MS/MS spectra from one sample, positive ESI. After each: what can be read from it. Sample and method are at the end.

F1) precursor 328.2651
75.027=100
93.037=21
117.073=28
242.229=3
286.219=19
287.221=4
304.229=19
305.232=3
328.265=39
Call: Neutral losses: C3H6 to 286.219. Tentative formulas, best first: C19H38NOS+ (61% of fragment height). tR 661 s.

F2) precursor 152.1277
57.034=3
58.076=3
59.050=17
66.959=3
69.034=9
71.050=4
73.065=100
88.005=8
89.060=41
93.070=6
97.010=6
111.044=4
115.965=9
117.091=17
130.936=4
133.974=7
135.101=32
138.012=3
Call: [M+NH4]+ of C6H14O3, probably 2-(2-Ethoxyethoxy)ethanol, CCOCCOCCO. tR 661 s.
Chance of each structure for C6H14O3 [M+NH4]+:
  2-(2-Ethoxyethoxy)ethanol, CCOCCOCCO: 78%
  other: 22%
Peak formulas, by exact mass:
  135.101 C6H15O3+ (loss of NH3)
  117.091 C6H13O2+ (loss of H2O + NH3)
  89.060 C4H9O2+ (loss of C2H9NO)
  73.065 C4H9O+ (piece *CCOCC)
  71.050 C4H7O+ (loss of C2H11NO2)
  69.034 C4H5O+ (loss of C2H13NO2)
  59.050 C3H7O+ (loss of C3H11NO2)

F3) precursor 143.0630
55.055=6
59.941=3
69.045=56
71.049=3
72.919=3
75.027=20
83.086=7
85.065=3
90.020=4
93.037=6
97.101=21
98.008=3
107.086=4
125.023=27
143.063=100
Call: C6H11N2S+; most likely C6H10N2S as [M+H]+. No structure assigned. A better scan would help confirm this. tR 655 s.
Chance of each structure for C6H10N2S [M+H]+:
  3-imidazol-1-ylpropane-1-thiol, SCCCn1ccnc1: 17%
  other: 83%
Peak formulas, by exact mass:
  143.063 precursor
  83.086 C6H11+ (loss of N2S)
  75.027 C3H7S+ (loss of C3H4N2)
  69.045 C3H5N2+ (loss of C3H6S)
  55.055 C4H7+ (loss of C2H4N2S)

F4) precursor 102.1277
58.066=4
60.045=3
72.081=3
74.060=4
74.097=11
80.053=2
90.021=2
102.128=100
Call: C6H16N+; most likely C6H15N as [M+H]+. No structure assigned. tR 641 s.
Chance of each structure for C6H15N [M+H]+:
  Triethylamine, CCN(CC)CC: 56%
  other: 44%
Peak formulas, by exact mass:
  102.128 precursor
  74.097 C4H12N+ (loss of C2H4)
  72.081 C4H10N+ (loss of C2H6)
  58.066 C3H8N+ (loss of C3H8)

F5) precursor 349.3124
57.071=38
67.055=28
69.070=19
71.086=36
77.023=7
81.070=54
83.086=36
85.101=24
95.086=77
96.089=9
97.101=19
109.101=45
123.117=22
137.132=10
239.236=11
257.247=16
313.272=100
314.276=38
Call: Probably MG 16:0, C19H38O4, as [M+NH4]+. The selected precursor is its M+1 isotope peak. tR 672 s.

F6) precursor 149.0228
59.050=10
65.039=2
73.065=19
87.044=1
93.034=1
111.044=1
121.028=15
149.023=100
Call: Composition C8H5O3+; not identified further. tR 665 s.

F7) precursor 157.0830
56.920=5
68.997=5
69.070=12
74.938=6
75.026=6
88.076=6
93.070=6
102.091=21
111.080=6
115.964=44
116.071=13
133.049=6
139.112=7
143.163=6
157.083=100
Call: Composition C6H14NaO3+; not identified further. This ion alone may not settle the call. tR 653 s.

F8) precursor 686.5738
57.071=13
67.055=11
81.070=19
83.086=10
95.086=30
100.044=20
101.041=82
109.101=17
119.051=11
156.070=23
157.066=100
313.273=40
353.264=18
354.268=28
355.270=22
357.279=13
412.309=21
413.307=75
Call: Fragments with one fitting formula: 109.101 C8H13+, 95.086 C7H11+, 83.086 C6H11+, 81.070 C6H9+, 67.055 C5H7+, 57.071 C4H9+. tR 675 s.

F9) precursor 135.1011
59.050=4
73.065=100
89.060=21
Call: [M+H]+ of C6H14O3, probably 2-(2-Ethoxyethoxy)ethanol, CCOCCOCCO. tR 667 s.
Chance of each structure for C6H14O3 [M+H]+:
  2-(2-Ethoxyethoxy)ethanol, CCOCCOCCO: 80%
  other: 20%
Peak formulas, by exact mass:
  89.060 C4H9O2+ (loss of C2H6O)
  73.065 C4H9O+ (piece *CCOCC)
  59.050 C3H7O+ (loss of C3H8O2)

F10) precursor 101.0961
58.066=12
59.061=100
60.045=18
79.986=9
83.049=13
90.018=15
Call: Ion formula probably C6H13O+. A better scan would help confirm this. Much of the strong signal is not assigned to this ion. tR 661 s.

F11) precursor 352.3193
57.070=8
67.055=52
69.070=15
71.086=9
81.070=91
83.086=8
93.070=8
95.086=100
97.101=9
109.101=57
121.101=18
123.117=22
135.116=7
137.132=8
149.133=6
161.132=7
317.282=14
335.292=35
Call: Tentatively the lipid FA 22:3 (C22H38O2, [M+NH4]+). tR 653 s.
Peak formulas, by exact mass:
  161.132 C12H17+
  149.133 C11H17+
  137.132 C10H17+
  135.116 C10H15+
  123.117 C9H15+
  121.101 C9H13+
  109.101 C8H13+
  97.101 C7H13+
  95.086 C7H11+
  93.070 C7H9+
  83.086 C6H11+
  81.070 C6H9+
  71.086 C5H11+
  69.070 C5H9+
  67.055 C5H7+
  57.070 C4H9+

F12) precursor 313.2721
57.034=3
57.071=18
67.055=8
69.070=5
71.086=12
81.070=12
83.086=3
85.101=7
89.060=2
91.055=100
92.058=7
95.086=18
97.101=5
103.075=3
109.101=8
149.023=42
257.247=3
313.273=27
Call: Tentatively the lipid MG 16:0 (C19H38O4, [M+H-H2O]+). tR 665 s.
Peak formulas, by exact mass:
  313.273 precursor
  109.101 C8H13+
  97.101 C7H13+
  95.086 C7H11+
  91.055 C7H7+
  85.101 C6H13+
  81.070 C6H9+
  71.086 C5H11+
  69.070 C5H9+
  67.055 C5H7+
  57.071 C4H9+

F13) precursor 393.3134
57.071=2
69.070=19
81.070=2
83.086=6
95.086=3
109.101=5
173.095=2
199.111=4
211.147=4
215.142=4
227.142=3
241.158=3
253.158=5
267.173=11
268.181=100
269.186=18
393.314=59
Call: Tentatively Ergosta-4,6,8(14),22-tetraen-3-one, CC(C)C(C)C=CC(C)C1CCC2=C3C=CC4=CC(=O)CCC4(C)C3CCC21C (C28H40O, [M+H]+). tR 666 s.
Chance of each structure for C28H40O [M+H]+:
  Ergosta-4,6,8(14),22-tetraen-3-one, CC(C)C(C)C=CC(C)C1CCC2=C3C=CC4=CC(=O)CCC4(C)C3CCC21C: 67%
  other: 33%
Peak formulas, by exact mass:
  393.314 precursor
  268.181 C19H24O+•
  267.173 C19H23O+
  253.158 C18H21O+
  199.111 C14H15O+
  109.101 C8H13+
  83.086 C6H11+
  69.070 C5H9+

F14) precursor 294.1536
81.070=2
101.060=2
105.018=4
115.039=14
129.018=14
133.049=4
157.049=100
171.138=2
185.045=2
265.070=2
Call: [M+NH4]+ of C12H20O7, probably Triethyl citrate, CCOC(=O)CC(O)(CC(=O)OCC)C(=O)OCC. tR 648 s.
Chance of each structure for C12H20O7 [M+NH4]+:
  Triethyl citrate, CCOC(=O)CC(O)(CC(=O)OCC)C(=O)OCC: 86%
  other: 14%
Peak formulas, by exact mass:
  157.049 C7H9O4+
  133.049 C5H9O4+
  129.018 C5H5O4+
  115.039 C5H7O3+
  105.018 C3H5O4+

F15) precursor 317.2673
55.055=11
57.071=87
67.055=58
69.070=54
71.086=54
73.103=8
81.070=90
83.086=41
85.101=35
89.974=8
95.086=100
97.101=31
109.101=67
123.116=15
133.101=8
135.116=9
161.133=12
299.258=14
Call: Tentatively the lipid MG 15:0 (C18H36O4, [M+H]+). tR 649 s.
Peak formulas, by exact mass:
  299.258 C18H35O3+ (loss of H2O)
  161.133 C12H17+
  135.116 C10H15+
  133.101 C10H13+
  123.116 C9H15+
  109.101 C8H13+
  97.101 C7H13+
  95.086 C7H11+
  85.101 C6H13+
  83.086 C6H11+
  81.070 C6H9+
  71.086 C5H11+
  69.070 C5H9+
  67.055 C5H7+
  57.071 C4H9+
  55.055 C4H7+

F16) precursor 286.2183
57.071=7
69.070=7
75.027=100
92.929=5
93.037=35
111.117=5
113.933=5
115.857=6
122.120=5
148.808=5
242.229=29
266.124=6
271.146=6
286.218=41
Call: Tentative formulas, best first: C16H32NOS+ (52% of fragment height). If right, neutral C16H31NOS, [M+H]+. If C16H32NOS+: fragments: 111.117 C8H15+, 93.037 C3H9OS+, 75.027 C3H7S+, 69.070 C5H9+, 57.071 C4H9+. tR 663 s.

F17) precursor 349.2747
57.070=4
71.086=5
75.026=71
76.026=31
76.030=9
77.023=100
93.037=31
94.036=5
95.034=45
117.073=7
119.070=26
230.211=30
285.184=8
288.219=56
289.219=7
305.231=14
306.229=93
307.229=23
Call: Neutral losses: C3H6 to 307.229. Fragments with one fitting formula: 119.070 C5H11O3+, 77.023 C2H5O3+. tR 655 s.

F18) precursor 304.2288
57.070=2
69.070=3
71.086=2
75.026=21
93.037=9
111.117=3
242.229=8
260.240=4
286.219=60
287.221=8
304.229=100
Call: Neutral losses: H2O to 286.219. Tentative formulas, best first: C16H34NO2S+ (77% of fragment height). tR 662 s.

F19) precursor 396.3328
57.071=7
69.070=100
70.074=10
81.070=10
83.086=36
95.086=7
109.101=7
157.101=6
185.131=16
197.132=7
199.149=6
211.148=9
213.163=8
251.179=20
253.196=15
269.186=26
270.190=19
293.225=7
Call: Ion formula probably C28H43O+. The selected precursor is its M+1 isotope peak. tR 666 s.

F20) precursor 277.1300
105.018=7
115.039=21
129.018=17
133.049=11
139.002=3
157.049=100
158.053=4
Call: Fragments with one fitting formula: 115.039 C5H7O3+, 105.018 C3H5O4+. tR 656 s.

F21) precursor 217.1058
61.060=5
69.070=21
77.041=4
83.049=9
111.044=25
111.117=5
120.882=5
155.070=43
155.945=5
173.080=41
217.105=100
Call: Fragments with one fitting formula: 155.070 C8H11O3+, 111.117 C8H15+, 111.044 C6H7O2+, 83.049 C5H7O+, 69.070 C5H9+. tR 671 s.

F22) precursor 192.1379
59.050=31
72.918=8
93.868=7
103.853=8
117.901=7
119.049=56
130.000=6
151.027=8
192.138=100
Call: Composition C12H18NO+; not identified further. A better scan would help confirm this. tR 650 s.
Peak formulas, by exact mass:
  192.138 precursor
  119.049 C8H7O+ (loss of C4H11N)
  59.050 C3H7O+

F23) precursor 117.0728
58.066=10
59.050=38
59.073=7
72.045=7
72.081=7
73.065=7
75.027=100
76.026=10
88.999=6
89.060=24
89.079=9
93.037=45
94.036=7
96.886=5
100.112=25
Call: Neutral losses: C3H6 to 75.027. tR 652 s.

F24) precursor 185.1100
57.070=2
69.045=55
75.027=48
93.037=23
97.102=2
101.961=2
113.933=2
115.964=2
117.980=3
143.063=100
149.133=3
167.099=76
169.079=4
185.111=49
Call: Neutral losses: H2O to 167.099, C3H6 to 143.063. Fragments with one fitting formula: 69.045 C3H5N2+. tR 660 s.

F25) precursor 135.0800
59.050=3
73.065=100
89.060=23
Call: Composition C9H11O+; not identified further. tR 662 s.

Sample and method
The study covers: Bacteria, Fungi
Instrument: Q Exactive Plus
Preparation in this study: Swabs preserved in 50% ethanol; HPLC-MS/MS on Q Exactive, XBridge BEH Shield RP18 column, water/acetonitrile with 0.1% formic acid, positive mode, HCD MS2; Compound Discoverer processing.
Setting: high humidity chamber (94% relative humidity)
Material: building material coupon swab
Study: Microbial and metabolic succession on common building materials under high humidity conditions
